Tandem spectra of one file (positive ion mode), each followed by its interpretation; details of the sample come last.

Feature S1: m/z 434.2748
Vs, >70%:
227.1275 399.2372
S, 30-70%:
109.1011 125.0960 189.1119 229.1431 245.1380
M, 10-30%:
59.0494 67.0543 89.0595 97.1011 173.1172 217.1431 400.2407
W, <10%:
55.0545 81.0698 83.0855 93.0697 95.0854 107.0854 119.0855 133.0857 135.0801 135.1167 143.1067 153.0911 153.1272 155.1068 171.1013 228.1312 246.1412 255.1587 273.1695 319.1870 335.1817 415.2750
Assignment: C21H40NO8+; most likely C21H36O8 as [M+NH4]+. No structure assigned. Estimated probability 0.97. Observed at 309 s.
Fragment ions: 399.2372 C21H35O7+; 273.1695 C14H25O5+; 255.1587 C14H23O4+; 245.1380 C12H21O5+; 229.1431 C12H21O4+; 227.1275 C12H19O4+; 217.1431 C11H21O4+; 189.1119 C9H17O4+; 173.1172 C9H17O3+; 171.1013 C9H15O3+; 155.1068 C9H15O2+; 153.1272 C10H17O+; 153.0911 C9H13O2+; 143.1067 C8H15O2+; 135.1167 C10H15+; 135.0801 C9H11O+; 133.0857 C6H13O3+; 125.0960 C8H13O+; 119.0855 C9H11+; 109.1011 C8H13+; 107.0854 C8H11+; 97.1011 C7H13+; 95.0854 C7H11+; 93.0697 C7H9+; 89.0595 C4H9O2+; 83.0855 C6H11+; 81.0698 C6H9+; 67.0543 C5H7+; 59.0494 C3H7O+; 55.0545 C4H7+

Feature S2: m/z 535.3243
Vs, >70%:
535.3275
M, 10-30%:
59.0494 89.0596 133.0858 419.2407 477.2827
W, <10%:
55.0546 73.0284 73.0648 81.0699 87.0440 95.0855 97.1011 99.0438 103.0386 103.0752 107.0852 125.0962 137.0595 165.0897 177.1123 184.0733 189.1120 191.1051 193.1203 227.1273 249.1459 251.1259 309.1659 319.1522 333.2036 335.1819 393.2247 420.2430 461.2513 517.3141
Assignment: Precursor loses H2O to 517.3141. Candidate ion formulas, none certain: C28H48NaO8+ 0.55. Top candidate: [M+Na]+ of C28H48O8. Assuming C28H48NaO8+: peaks explained: 517.3141 C28H46NaO7+, 461.2513 C24H38NaO7+, 419.2407 C22H36NaO6+, 393.2247 C20H34NaO6+, 335.1819 C17H28NaO5+, 333.2036 C18H30NaO4+, 319.1522 C16H24NaO5+, 309.1659 C15H26NaO5+, 251.1259 C12H20NaO4+, 249.1459 C13H22NaO3+, 227.1273 C12H19O4+, 193.1203 C10H18NaO2+, 189.1120 C9H17O4+, 137.0595 C8H9O2+, 125.0962 C8H13O+, 107.0852 C8H11+, 103.0752 C5H11O2+, 103.0386 C4H7O3+, 99.0438 C5H7O2+, 97.1011 C7H13+, 95.0855 C7H11+, 87.0440 C4H7O2+, 81.0699 C6H9+, 73.0648 C4H9O+, 73.0284 C3H5O2+, 59.0494 C3H7O+, 55.0546 C4H7+. Observed at 309 s.

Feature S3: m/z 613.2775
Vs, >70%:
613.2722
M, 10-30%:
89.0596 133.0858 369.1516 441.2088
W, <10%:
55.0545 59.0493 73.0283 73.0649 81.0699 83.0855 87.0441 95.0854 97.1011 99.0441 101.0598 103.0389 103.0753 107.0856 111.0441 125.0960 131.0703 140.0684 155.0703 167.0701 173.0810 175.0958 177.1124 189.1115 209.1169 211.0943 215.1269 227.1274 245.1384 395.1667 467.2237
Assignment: Small ions: 155.0703 C8H11O3+, 133.0858 C6H13O3+, 131.0703 C6H11O3+, 125.0960 C8H13O+, 111.0441 C6H7O2+, 107.0856 C8H11+, 103.0753 C5H11O2+, 103.0389 C4H7O3+, 101.0598 C5H9O2+, 99.0441 C5H7O2+, 97.1011 C7H13+, 95.0854 C7H11+, 89.0596 C4H9O2+, 87.0441 C4H7O2+, 83.0855 C6H11+, 81.0699 C6H9+, 73.0649 C4H9O+, 73.0283 C3H5O2+, 59.0493 C3H7O+, 55.0545 C4H7+. Commonly read as 133.0858 (polyethylene glycol unit), 89.0596 (polyethylene glycol unit), though other structures fit. Observed at 309 s.

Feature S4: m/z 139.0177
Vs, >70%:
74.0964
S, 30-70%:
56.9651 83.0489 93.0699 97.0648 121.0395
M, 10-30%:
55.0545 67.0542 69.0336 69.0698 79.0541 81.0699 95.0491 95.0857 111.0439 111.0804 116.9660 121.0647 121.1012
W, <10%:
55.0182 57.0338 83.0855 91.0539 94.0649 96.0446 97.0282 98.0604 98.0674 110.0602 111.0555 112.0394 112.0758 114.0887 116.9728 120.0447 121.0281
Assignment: Small ions: 55.0545 C4H7+. Observed at 310 s.

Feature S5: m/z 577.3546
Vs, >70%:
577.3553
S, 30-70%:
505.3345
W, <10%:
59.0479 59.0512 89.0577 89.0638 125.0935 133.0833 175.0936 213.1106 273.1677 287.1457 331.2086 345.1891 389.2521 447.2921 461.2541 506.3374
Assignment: C27H54NaO11+; most likely C27H54O11 as [M+Na]+. No structure assigned. This scan alone may not settle the call. Estimated probability 0.91. Observed at 311 s.
Fragment ions: 577.3553 C27H54NaO11+ precursor; 505.3345 C24H50NaO9+
Chance of each structure for C27H54O11 [M+Na]+: CC(O)COC(C)COC(C)COC(C)COC(C)COC(C)COC(C)COC(C)COCCC(=O)O, p=0.22; CC(CO)OCC(C)OCC(C)OCC(C)OCC(C)OCC(C)OCC(C)OCC(C)OCCC(=O)O (in silico), p=0.04; other, p=0.74

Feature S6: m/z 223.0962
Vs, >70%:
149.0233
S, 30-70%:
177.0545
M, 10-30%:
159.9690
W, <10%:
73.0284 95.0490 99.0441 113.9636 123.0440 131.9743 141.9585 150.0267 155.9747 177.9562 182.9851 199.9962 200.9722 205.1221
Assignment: Tentatively Diethyl phthalate, CCOC(=O)c1ccccc1C(=O)OCC (C12H14O4, [M+H]+). Estimated probability 0.53. Observed at 311 s.
Fragment ions: 177.0545 C10H9O3+; 149.0233 C8H5O3+
Chance of each structure for C12H14O4 [M+H]+: Diethyl phthalate, CCOC(=O)c1ccccc1C(=O)OCC, p=0.53; 3,3-diethoxy-2-benzofuran-1-one, CCOC1(OCC)OC(=O)c2ccccc21, p=0.04; 2,2-diethoxy-1-benzofuran-3-one, CCOC1(OCC)Oc2ccccc2C1=O, p=0.03; other, p=0.40

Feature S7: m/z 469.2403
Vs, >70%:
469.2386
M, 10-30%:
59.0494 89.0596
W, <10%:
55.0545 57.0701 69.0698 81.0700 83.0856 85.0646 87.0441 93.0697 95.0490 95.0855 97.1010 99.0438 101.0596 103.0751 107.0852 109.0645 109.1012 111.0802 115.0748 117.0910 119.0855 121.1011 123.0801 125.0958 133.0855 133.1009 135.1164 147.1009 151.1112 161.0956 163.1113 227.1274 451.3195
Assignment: Best ion formula, uncertain: C22H38NaO9+. Observed at 311 s.
Fragment ions: 469.2386 C22H38NaO9+ precursor; 227.1274 C12H19O4+; 163.1113 C11H15O+; 161.0956 C11H13O+; 151.1112 C10H15O+; 147.1009 C7H15O3+; 135.1164 C10H15+; 133.1009 C10H13+; 133.0855 C6H13O3+; 125.0958 C8H13O+; 123.0801 C8H11O+; 121.1011 C9H13+; 119.0855 C9H11+; 117.0910 C6H13O2+; 115.0748 C6H11O2+; 111.0802 C7H11O+; 109.1012 C8H13+; 109.0645 C7H9O+; 107.0852 C8H11+; 103.0751 C5H11O2+; 101.0596 C5H9O2+; 99.0438 C5H7O2+; 97.1010 C7H13+; 95.0855 C7H11+; 95.0490 C6H7O+; 93.0697 C7H9+; 89.0596 C4H9O2+; 87.0441 C4H7O2+; 85.0646 C5H9O+; 83.0856 C6H11+; 81.0700 C6H9+; 69.0698 C5H9+; 59.0494 C3H7O+; 57.0701 C4H9+; 55.0545 C4H7+

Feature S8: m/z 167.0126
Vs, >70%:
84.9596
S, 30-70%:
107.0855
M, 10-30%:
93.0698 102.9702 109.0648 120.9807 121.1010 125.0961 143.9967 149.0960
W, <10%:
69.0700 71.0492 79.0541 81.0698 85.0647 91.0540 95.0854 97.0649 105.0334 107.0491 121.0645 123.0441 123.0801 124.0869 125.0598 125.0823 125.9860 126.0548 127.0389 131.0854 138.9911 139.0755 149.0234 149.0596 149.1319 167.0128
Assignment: Reads as calcium adduct ion (CaC5H7N2O2+). Estimated probability 0.54. Observed at 312 s.

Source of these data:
Source given for the study: built environment
MS platform: Q Exactive
Sample: surface location: couch_Rarmrest; extract: 50% ethanol; method: C18 positive ESI Q Exactive Plus; setting: research building; material: leather surface swab
Project: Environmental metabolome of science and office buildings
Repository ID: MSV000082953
